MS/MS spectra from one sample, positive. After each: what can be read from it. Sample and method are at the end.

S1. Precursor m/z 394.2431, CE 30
strong (>30%): 89.0592 [C4H9O2+] 97.0643 [C6H9O+] 99.0802 [C6H11O+] 195.1219 [C8H19O5+] 224.8986
ID: Tentative composition C18H36NO8+. Another ion of the same compound would help confirm this. Estimated probability 0.64. The spectrum may be mixed. Retention time: 2.4 min.

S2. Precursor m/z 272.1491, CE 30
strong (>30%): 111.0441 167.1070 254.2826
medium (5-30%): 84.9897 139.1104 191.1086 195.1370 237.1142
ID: The ion is C13H22NO5+. This scan alone may not settle the call. The spectrum may be mixed. Retention time: 2.4 min.

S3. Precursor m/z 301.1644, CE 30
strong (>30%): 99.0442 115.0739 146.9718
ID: Tentative composition C15H25O6+. Another ion of the same compound would help confirm this. The spectrum may be mixed. Retention time: 2.4 min.

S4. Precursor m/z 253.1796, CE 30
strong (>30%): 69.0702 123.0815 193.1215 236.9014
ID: Tentative composition C15H25O3+. The spectrum may be mixed. Retention time: 2.4 min.

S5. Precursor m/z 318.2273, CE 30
strong (>30%): 97.0648 [C6H9O+] 99.0440 [C5H7O2+] 101.0598 [C5H9O2+] 113.0596 [C6H9O2+] 115.0754 [C6H11O2+] 123.0807 [C8H11O+]
medium (5-30%): 61.0899 149.0972 262.8766
ID: Tentative composition C16H32NO5+. Estimated probability 0.83. The spectrum may be mixed. Retention time: 2.4 min.

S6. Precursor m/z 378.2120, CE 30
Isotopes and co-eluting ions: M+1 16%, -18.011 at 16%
strong (>30%): 57.0334 [C3H5O+] 69.0700 [C5H9+] 97.0647 [C6H9O+] 99.0443 [C5H7O2+] 101.0604 [C5H9O2+] 115.0752 [C6H11O2+] 123.0803 [C8H11O+] 210.7734
medium (5-30%): 278.2806
ID: Likely formula C17H28O8 ([M+NH4]+, ion C17H32NO8+). Estimated probability 0.88. Retention time: 2.5 min.
Structure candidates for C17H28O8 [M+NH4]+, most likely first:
- C(OCC(COCC1CO1)(COCC1CO1)COCC1CO1)C1CO1 (28%)
- CCC(=O)OCC(COC(=O)CC)(COC(=O)CC)COC(=O)CC (5%)
- none of these (67%)

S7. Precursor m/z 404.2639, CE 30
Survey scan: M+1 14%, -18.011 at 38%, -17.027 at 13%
strong (>30%): 58.9123 88.1118 [C5H14N+] 97.0650 [C6H9O+] 174.8748 264.0497
medium (5-30%): 243.8798
ID: Tentative composition C20H38NO7+. This scan alone may not settle the call. Estimated probability 0.88. Retention time: 2.5 min.

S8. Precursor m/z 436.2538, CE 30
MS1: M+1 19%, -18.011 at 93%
strong (>30%): 95.0858 [C7H11+] 99.0443 [C5H7O2+] 123.0820 195.8803
ID: Tentative composition C20H38NO9+. Another ion of the same compound would help confirm this. Estimated probability 0.55. Retention time: 2.5 min.

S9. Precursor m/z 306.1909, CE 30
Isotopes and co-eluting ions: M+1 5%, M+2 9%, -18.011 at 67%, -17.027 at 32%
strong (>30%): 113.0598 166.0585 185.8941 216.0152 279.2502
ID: The ion is C14H28NO6+. This scan alone may not settle the call. Much of the strong signal is not assigned to this ion. Retention time: 2.5 min.

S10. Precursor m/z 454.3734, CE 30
strong (>30%): 57.0698 [C4H9+] 71.0856 [C5H11+] 85.1009 [C6H13+] 88.1118 89.0595 [C4H9O2+] 133.0863 [C6H13O3+] 239.1491 [C10H23O6+]
ID: Tentative composition C23H52NO7+. Estimated probability 0.80. The spectrum may be mixed. Retention time: 2.5 min.

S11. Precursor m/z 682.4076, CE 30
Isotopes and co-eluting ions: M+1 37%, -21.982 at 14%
strong (>30%): 184.0731 [C5H15NO4P+]
weak (<5%): 86.0965 183.1578 184.0519 331.1133 332.8510 360.7798
ID: A weak lead: PS 30:4, C36H62NO10P, [M+H-H2O]+. This scan alone may not settle the call. Estimated probability 0.67. Retention time: 2.5 min.

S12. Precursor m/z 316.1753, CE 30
strong (>30%): 59.8865 97.0647 [C6H9O+] 102.0916 [C5H12NO+] 111.0440 [C6H7O2+] 134.8413 275.2256
ID: The ion is C15H26NO6+. This scan alone may not settle the call. Estimated probability 0.93. The spectrum may be mixed. Retention time: 2.5 min.

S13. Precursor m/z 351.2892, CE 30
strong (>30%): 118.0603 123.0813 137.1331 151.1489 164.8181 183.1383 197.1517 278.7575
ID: Tentative composition C22H39O3+. The spectrum may be mixed. Retention time: 2.5 min.

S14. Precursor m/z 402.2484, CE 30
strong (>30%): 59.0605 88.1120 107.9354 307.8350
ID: Tentative composition C20H36NO7+. This scan alone may not settle the call. Much of the strong signal is not assigned to this ion. The spectrum may be mixed. Retention time: 2.5 min.

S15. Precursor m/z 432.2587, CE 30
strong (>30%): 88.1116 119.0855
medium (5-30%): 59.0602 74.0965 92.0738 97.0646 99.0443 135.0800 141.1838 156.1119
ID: By mass alone: 135.0800 C9H11O+, 119.0855 C9H11+, 99.0443 C5H7O2+, 97.0646 C6H9O+, 88.1116 C5H14N+, 74.0965 C4H12N+, 59.0602 C2H7N2+. The spectrum may be mixed. Retention time: 2.5 min.

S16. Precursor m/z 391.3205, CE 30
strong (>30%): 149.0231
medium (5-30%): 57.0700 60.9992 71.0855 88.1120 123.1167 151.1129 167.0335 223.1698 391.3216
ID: Tentative composition C25H43O3+. The spectrum may be mixed. Retention time: 2.5 min.

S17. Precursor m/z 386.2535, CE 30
strong (>30%): 88.1119 [C5H14N+]
medium (5-30%): 69.0339 [C4H5O+] 97.0646 [C6H9O+] 102.1282 [C6H16N+]
ID: Tentative composition C20H36NO6+. Estimated probability 0.71. The spectrum may be mixed. Retention time: 2.5 min.

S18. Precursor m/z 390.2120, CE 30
strong (>30%): 83.9286 88.1119 [C5H14N+] 149.0222 [C8H5O3+] 169.0859 [C9H13O3+]
ID: Tentative composition C18H32NO8+. This scan alone may not settle the call. Estimated probability 0.79. The spectrum may be mixed. Retention time: 2.5 min.

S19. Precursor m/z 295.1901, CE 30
strong (>30%): 62.0600 109.1014 [C8H13+] 123.1167 [C9H15+]
ID: Likely formula C17H26O4 ([M+H]+, ion C17H27O4+). Estimated probability 0.70. The spectrum may be mixed. Retention time: 2.5 min.

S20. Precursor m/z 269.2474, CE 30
strong (>30%): 123.0805 [C8H11O+] 123.1160 [C9H15+] 155.9820 165.0900 229.8302
ID: Tentative composition C17H33O2+. Estimated probability 0.84. The spectrum may be mixed. Retention time: 2.5 min.

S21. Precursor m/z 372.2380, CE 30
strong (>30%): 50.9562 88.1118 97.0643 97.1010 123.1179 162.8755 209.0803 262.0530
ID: Tentative composition C19H34NO6+. Another ion of the same compound would help confirm this. The spectrum may be mixed. Retention time: 2.5 min.

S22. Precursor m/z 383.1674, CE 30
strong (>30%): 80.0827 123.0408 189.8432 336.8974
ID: The ion is C17H28NaO8+. Another ion of the same compound would help confirm this. The spectrum may be mixed. Retention time: 2.5 min.

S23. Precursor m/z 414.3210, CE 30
strong (>30%): 88.1120 [C5H14N+] 119.0853 [C9H11+]
medium (5-30%): 102.1274 [C6H16N+] 139.0752 [C8H11O2+]
ID: Tentative composition C23H44NO5+. Estimated probability 0.66. The spectrum may be mixed. Retention time: 2.5 min.

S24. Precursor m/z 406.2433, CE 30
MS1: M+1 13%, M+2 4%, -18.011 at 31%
strong (>30%): 74.0968 [C4H12N+] 88.1120 [C5H14N+] 99.0438 [C5H7O2+] 273.1614
ID: Tentative composition C19H36NO8+. This scan alone may not settle the call. Estimated probability 0.83. Retention time: 2.5 min.

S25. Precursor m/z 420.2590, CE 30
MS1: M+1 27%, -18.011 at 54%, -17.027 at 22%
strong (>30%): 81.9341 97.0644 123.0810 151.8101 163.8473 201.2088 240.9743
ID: Tentative composition C20H38NO8+. This scan alone may not settle the call. Much of the strong signal is not assigned to this ion. Retention time: 2.5 min.

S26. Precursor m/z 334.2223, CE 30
strong (>30%): 97.0647 [C6H9O+] 101.0592 [C5H9O2+] 111.0802 [C7H11O+] 113.0603 [C6H9O2+] 115.0763 131.0708 [C6H11O3+]
medium (5-30%): 109.0646 [C7H9O+] 149.0591 [C9H9O2+] 177.2022 247.2046
ID: Likely formula C16H28O6 ([M+NH4]+, ion C16H32NO6+). Estimated probability 0.73. The spectrum may be mixed. Retention time: 2.5 min.

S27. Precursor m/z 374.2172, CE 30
strong (>30%): 72.9614 74.0962 [C4H12N+] 77.9912 88.1119 [C5H14N+] 113.0590 [C6H9O2+] 123.0809 [C8H11O+] 212.2030 353.4049
ID: Tentative composition C18H32NO7+. This scan alone may not settle the call. Estimated probability 0.74. The spectrum may be mixed. Retention time: 2.5 min.

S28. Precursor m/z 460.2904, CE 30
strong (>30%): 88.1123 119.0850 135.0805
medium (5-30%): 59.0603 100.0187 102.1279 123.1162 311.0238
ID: By mass alone: 135.0805 C9H11O+, 123.1162 C9H15+, 119.0850 C9H11+, 102.1279 C6H16N+, 88.1123 C5H14N+, 59.0603 C2H7N2+. The spectrum may be mixed. Retention time: 2.5 min.

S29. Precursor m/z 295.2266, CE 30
strong (>30%): 93.0482 109.1010 [C8H13+] 121.1009 [C9H13+] 123.0807 [C8H11O+] 123.1168 [C9H15+] 149.1330 [C11H17+]
ID: Tentative composition C18H31O3+. Estimated probability 0.85. The spectrum may be mixed. Retention time: 2.5 min.

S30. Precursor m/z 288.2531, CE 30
strong (>30%): 60.0443 [C2H6NO+] 88.0757 [C4H10NO+] 106.0863 [C4H12NO2+] 270.2788
medium (5-30%): 97.0649 [C6H9O+] 139.1634 227.2013
ID: [M+H]+ of C16H33NO3; probably Lauryl diethanolamide, CCCCCCCCCCCC(=O)N(CCO)CCO or a near isomer. Estimated probability 0.75. The spectrum may be mixed. Retention time: 2.5 min.
Structure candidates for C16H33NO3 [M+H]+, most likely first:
- Lauryl diethanolamide, CCCCCCCCCCCC(=O)N(CCO)CCO (75%)
- none of these (25%)

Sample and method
Source: Caenorhabditis elegans
Instrument: Thermo Orbitrap ID-X Tribrid
Run details: time: day 1 adult; medium: NGM plates with OP50, 51 mM NaCl; method: positive mode lipidomics, C18; genotype: osm-8(dr170) mutant; material: whole worms (day 1 adults); chromatography: Reversed phase; Thermo Accucore Vanquish C18+ UHPLC (100 x 2.1mm, 1.5um)
Study: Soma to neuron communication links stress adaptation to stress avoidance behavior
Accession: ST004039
